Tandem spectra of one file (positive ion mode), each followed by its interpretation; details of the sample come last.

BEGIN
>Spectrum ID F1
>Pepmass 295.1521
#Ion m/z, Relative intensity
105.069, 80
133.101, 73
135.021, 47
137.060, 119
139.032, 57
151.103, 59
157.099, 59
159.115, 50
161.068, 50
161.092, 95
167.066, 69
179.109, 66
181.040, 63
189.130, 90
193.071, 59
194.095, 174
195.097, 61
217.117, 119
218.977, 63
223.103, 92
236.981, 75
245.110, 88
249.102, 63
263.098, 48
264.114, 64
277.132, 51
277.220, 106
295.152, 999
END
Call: Best ion formula, uncertain: C16H23O5+. The call may need more than this one scan. RT 4.0 min.

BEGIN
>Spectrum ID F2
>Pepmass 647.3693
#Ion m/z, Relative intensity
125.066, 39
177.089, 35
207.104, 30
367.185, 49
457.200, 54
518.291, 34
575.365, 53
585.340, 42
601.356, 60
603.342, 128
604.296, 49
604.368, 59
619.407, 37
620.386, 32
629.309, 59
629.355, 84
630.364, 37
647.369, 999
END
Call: Precursor loses H2O to 629.355, HNCO to 604.368. Formula candidates: C38H51N2O7+ (score 0.13, explains 73%). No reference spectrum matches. RT 4.2 min.

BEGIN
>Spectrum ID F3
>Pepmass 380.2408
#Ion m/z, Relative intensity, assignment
152.070, 70, C8H10NO2+
162.128, 33, C11H16N+
176.108, 60, C11H14NO+
194.116, 93, C11H16NO2+ (C10H18O3 lost)
208.087, 30, 
208.115, 31, 
208.137, 48, 
218.123, 33, 
226.109, 42, C11H16NO4+ (C10H18O lost)
234.147, 28, C14H20NO2+ (C7H14O3 lost)
236.126, 45, C13H18NO3+ (C8H16O2 lost)
246.180, 156, 
247.141, 29, 
247.191, 35, C13H27O4+ (C8H7NO lost)
248.131, 34, 
250.135, 39, 
263.178, 35, C20H23+ (CH11NO5 lost)
264.133, 41, 
264.195, 106, C16H26NO2+ (C5H8O3 lost)
265.194, 50, C20H25+ (CH9NO5 lost)
278.211, 36, C17H28NO2+ (C4H6O3 lost)
302.181, 38, 
302.208, 37, 
320.189, 67, 
320.221, 36, C19H30NO3+ (C2H4O2 lost)
345.209, 32, C21H29O4+ (H2O + NH3 lost)
362.233, 46, C21H32NO4+ (H2O lost)
380.241, 999, C21H34NO5+ (precursor)
END
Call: Best ion formula, uncertain: C21H34NO5+. Estimated probability 0.60. RT 4.6 min.

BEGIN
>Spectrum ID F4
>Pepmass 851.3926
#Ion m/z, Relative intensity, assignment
433.315, 62, C23H45O7+
437.189, 999, 
438.195, 262, 
439.206, 102, 
807.934, 91, 
807.990, 93, 
808.964, 44, 
END
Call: Best ion formula, uncertain: C48H60NaO12+. Estimated probability 0.79. RT 5.5 min.

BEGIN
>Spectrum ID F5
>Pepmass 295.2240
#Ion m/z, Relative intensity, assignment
99.074, 58, 
119.085, 56, C9H11+ (C9H20O3 lost)
129.068, 71, 
135.115, 129, C10H15+ (C8H16O3 lost)
143.088, 113, 
145.101, 102, C11H13+ (C7H18O3 lost)
149.131, 178, C11H17+ (C7H14O3 lost)
151.111, 198, C10H15O+ (C8H16O2 lost)
153.092, 102, C9H13O2+ (C9H18O lost)
165.120, 118, 
171.092, 66, 
171.117, 78, 
179.143, 245, C12H19O+ (C6H12O2 lost)
180.143, 65, 
189.118, 95, 
207.132, 150, 
213.147, 73, C12H21O3+ (C6H10 lost)
221.148, 98, 
231.205, 133, 
235.169, 116, C15H23O2+ (C3H8O lost)
236.986, 97, 
241.195, 109, C18H25+ (3 H2O lost)
249.202, 83, 
249.229, 111, 
259.196, 102, 
277.214, 999, C18H29O2+ (H2O lost)
278.211, 232, 
279.219, 58, 
END
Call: A weak lead: FA 18:3;O, C18H30O3, [M+H]+. Estimated probability 0.52. RT 7.1 min.

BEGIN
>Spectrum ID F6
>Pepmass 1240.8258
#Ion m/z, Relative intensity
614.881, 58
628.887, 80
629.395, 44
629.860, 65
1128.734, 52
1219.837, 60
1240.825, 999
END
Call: Best ion formula, uncertain: C62H111N11NaO13+. RT 7.5 min.

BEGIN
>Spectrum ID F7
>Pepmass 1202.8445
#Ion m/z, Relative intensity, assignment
156.099, 114, 
199.141, 206, 
210.144, 189, 
212.125, 532, 
213.129, 130, 
224.163, 422, 
241.191, 138, C13H25N2O2+
269.174, 139, 
275.176, 120, 
323.216, 123, 
324.244, 111, 
425.289, 291, 
425.314, 234, 
446.295, 156, 
510.387, 128, 
524.377, 158, 
567.377, 116, 
573.396, 242, 
601.403, 609, 
602.389, 331, 
603.402, 117, 
637.396, 132, 
675.474, 205, 
693.471, 152, 
694.480, 164, 
934.662, 134, 
1184.840, 175, C62H110N11O11+ (H2O lost)
1202.845, 999, C62H112N11O12+ (precursor)
END
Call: Likely formula C62H111N11O12 ([M+H]+, ion C62H112N11O12+). Estimated probability 0.94. RT 7.8 min.
Chance of each structure for C62H111N11O12 [M+H]+: CC=CCC(C)C(O)C1NC(=O)C(C(C)C)N(C)C(=O)C(CC(C)C)N(C)C(=O)C(CC(C)C)N(C)C(=O)C(C)NC(=O)C(C)NC(=O)C(CC(C)C)N(C)C(=O)C(C(C)C)NC(=O)C(CC(C)C)N(C)C(=O)CN(C)C(=O)C(C(C)C)NC1=O 0.05; CC=CCC(C)C(O)C1C(=O)NC(CC)C(=O)N(C)CC(=O)N(C)C(C(C)CC)C(=O)NC(C(C)C)C(=O)N(C)C(CC(C)C)C(=O)NC(C)C(=O)NC(C)C(=O)N(C)C(CC(C)C)C(=O)N(C)C(CC(C)C)C(=O)N(C)C(C(C)C)C(=O)N1C 0.04; CCC=CCC(C)C(O)C1C(=O)NC(C)C(=O)N(C)CC(=O)N(C)C(CC(C)C)C(=O)NC(C(C)C)C(=O)N(C)C(CC(C)C)C(=O)NC(C)C(=O)NC(C)C(=O)N(C)C(CC(C)C)C(=O)N(C)C(CC(C)C)C(=O)N(C)C(C(C)C)C(=O)N1C 0.03; CC=CCC(C)C(OC)C1C(=O)NC(C)C(=O)N(C)CC(=O)N(C)C(CC(C)C)C(=O)NC(C(C)C)C(=O)N(C)C(CC(C)C)C(=O)NC(C)C(=O)NC(C)C(=O)N(C)C(CC(C)C)C(=O)N(C)C(CC(C)C)C(=O)N(C)C(C(C)C)C(=O)N1C 0.03; not listed 0.85

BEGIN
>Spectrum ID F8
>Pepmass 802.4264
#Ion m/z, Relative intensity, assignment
134.096, 316, C9H12N+
135.100, 152, 
216.141, 162, 
234.128, 236, 
234.151, 79, C14H20NO2+
240.127, 108, 
244.131, 941, 
245.137, 226, 
262.143, 271, 
264.152, 95, C17H18N3+
266.120, 107, 
284.118, 115, C19H14N3+
302.153, 83, C21H20NO+
362.193, 220, 
384.184, 416, 
385.171, 106, C28H21N2+
402.178, 98, 
523.273, 87, 
541.244, 124, 
545.262, 192, 
561.194, 113, 
645.307, 999, 
646.319, 107, 
649.373, 79, 
784.414, 430, C46H54N7O5+ (H2O lost)
785.344, 171, 
785.409, 559, C46H53N6O6+ (NH3 lost)
786.410, 141, 
END
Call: Best ion formula, uncertain: C46H56N7O6+. Estimated probability 0.60. RT 8.1 min.

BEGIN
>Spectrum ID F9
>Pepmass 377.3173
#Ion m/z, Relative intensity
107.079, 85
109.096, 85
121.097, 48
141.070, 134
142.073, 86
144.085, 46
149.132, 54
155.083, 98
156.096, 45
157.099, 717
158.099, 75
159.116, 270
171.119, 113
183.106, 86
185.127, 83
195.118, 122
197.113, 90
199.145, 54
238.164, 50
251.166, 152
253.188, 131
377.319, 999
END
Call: Formula candidates: C23H41N2O2+ (score 0.15, explains 56%). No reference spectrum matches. RT 8.3 min.

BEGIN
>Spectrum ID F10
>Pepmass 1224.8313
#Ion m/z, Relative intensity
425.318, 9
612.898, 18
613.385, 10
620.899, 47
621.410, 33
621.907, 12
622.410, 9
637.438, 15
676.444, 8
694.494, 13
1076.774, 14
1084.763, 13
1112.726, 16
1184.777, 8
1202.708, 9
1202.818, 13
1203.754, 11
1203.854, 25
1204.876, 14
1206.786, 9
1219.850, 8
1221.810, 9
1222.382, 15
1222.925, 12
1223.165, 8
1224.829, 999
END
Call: Best ion formula, uncertain: C62H111N11NaO12+. RT 8.4 min.

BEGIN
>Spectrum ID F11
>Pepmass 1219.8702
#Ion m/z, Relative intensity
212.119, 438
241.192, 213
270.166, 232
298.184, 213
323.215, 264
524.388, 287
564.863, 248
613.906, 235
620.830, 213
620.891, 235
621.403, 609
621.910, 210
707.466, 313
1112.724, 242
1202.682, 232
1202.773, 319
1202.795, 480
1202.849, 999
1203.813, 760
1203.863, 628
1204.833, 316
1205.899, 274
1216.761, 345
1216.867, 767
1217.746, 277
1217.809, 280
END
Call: Likely formula C62H111N11O12 ([M+NH4]+, ion C62H115N12O12+). Some main peaks are unassigned, so the spectrum may be mixed. RT 8.4 min.

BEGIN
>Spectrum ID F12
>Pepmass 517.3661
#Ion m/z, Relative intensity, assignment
177.086, 999, C6H13N2O4+
178.088, 178, 
193.118, 243, 
207.099, 290, 
223.129, 97, 
224.134, 60, C6H18N5O4+
249.147, 78, 
253.139, 263, 
283.146, 90, 
295.186, 197, C12H27N2O6+
296.183, 73, 
325.193, 245, 
326.210, 128, 
327.204, 51, C15H27N4O4+ (C9H22N2O2 lost)
337.228, 99, 
367.244, 200, 
368.241, 55, C20H34NO5+ (C4H15N5O lost)
371.238, 426, C16H31N6O4+ (C8H18O2 lost)
372.228, 61, 
409.291, 71, 
413.280, 192, 
414.278, 68, 
414.302, 116, 
415.267, 45, C18H35N6O5+ (C6H14O lost)
443.292, 83, 
444.274, 84, 
444.310, 58, C22H42N3O6+ (C2H7N3 lost)
485.340, 41, C23H45N6O5+ (CH4O lost)
END
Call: Best ion formula, uncertain: C24H49N6O6+. Estimated probability 0.70. RT 8.7 min.
Chance of each structure for C24H48N6O6 [M+H]+: CCCCOCN(COC)c1nc(N(COC)COCCCC)nc(N(COC)COCCCC)n1 0.16; not listed 0.84

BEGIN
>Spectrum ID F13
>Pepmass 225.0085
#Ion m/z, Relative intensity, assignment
98.962, 109, 
101.950, 68, 
103.008, 999, 
104.004, 175, 
105.002, 145, 
106.922, 71, 
115.962, 79, 
116.972, 172, 
119.001, 851, C4H4KN2+ (C3H6O2S lost)
120.003, 82, 
120.997, 175, 
133.983, 73, 
137.011, 300, C4H6KN2O+ (C3H4OS lost)
137.953, 80, 
139.004, 89, 
146.992, 413, 
147.999, 352, 
148.976, 128, C4H2KN2O2+ (C3H8S lost)
148.994, 109, 
154.945, 102, 
155.017, 74, C7H7O2S+ (H3KN2 lost)
165.005, 628, C5H6KN2O2+ (C2H4S lost)
166.009, 151, 
168.921, 79, 
170.012, 70, 
182.937, 68, 
183.017, 97, 
225.006, 195, 
END
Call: Best ion formula, uncertain: C7H10KN2O2S+. The call may need more than this one scan. Estimated probability 0.65. RT 10.1 min.

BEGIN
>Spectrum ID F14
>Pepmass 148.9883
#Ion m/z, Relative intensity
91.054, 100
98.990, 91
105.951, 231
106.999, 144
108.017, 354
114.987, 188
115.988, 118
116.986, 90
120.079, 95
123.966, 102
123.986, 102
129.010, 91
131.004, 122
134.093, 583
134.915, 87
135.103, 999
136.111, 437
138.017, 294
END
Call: No confident formula. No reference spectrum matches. RT 10.4 min.

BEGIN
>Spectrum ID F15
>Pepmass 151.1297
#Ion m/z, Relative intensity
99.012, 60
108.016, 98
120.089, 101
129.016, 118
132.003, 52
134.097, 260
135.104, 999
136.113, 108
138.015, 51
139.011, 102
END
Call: No confident formula. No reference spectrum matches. RT 10.5 min.

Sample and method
Study organism: Fungi
Instrument: maXis
Study design: A collection of fungal isolates from varied environments profiled by LC-MS on a maXis instrument for the GNPS platform.
Method: maXis
Project: Fungi Collection
